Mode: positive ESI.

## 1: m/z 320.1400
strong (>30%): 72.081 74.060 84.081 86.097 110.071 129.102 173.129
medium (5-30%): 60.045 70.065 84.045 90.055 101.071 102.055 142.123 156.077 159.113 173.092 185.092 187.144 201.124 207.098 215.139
Fragments with one fitting formula: 173.129 C8H17N2O2+, 173.092 C7H13N2O3+, 159.113 C7H15N2O2+, 156.077 C6H10N3O2+, 142.123 C8H16NO+, 110.071 C5H8N3+, 102.055 C4H8NO2+, 101.071 C4H9N2O+, 90.055 C3H8NO2+, 86.097 C5H12N+, 84.081 C5H10N+, 84.045 C4H6NO+, 74.060 C3H8NO+, 72.081 C4H10N+, 70.065 C4H8N+, 60.045 C2H6NO+. Tentative formulas, best first: C19H18N3O2+ 0.16. tR 0.3 min.

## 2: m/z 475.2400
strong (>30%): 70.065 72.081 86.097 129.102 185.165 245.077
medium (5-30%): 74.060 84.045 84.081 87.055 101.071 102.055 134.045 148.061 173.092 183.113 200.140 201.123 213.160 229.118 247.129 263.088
C20H35N4O9+; most likely C20H34N4O9 as [M+H]+. No structure assigned. Class: Polypeptides. Estimated probability 0.78. tR 0.6 min.
Fragment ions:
263.088: C9H15N2O7+
247.129: C10H19N2O5+
245.077: C9H13N2O6+
229.118: C10H17N2O4+
213.160: C11H21N2O2+
201.123: C9H17N2O3+
200.140: C9H18N3O2+
185.165: C10H21N2O+
183.113: C9H15N2O2+
173.092: C7H13N2O3+
148.061: C5H10NO4+
134.045: C4H8NO4+
102.055: C4H8NO2+
101.071: C4H9N2O+
87.055: C3H7N2O+
86.097: C5H12N+
84.081: C5H10N+
84.045: C4H6NO+
74.060: C3H8NO+
72.081: C4H10N+
70.065: C4H8N+

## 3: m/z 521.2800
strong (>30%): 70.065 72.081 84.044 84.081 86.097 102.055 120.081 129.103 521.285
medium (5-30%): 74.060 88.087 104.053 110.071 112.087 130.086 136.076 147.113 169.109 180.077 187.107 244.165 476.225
Fragments with one fitting formula: 169.109 C7H13N4O+, 147.113 C6H15N2O2+, 136.076 C8H10NO+, 130.086 C6H12NO2+, 120.081 C8H10N+, 112.087 C5H10N3+, 110.071 C5H8N3+, 102.055 C4H8NO2+, 88.087 C3H10N3+, 86.097 C5H12N+, 84.081 C5H10N+, 84.044 C4H6NO+, 74.060 C3H8NO+, 72.081 C4H10N+, 70.065 C4H8N+. tR 0.7 min.

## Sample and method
Species: Mus musculus
MS platform: Q Exactive
Extract: methanol-water (1:1)
Method: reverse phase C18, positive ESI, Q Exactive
Material: duodenum
Project: ABX 3D Mouse Plates 1-16
Tags: 3DMouse
Repository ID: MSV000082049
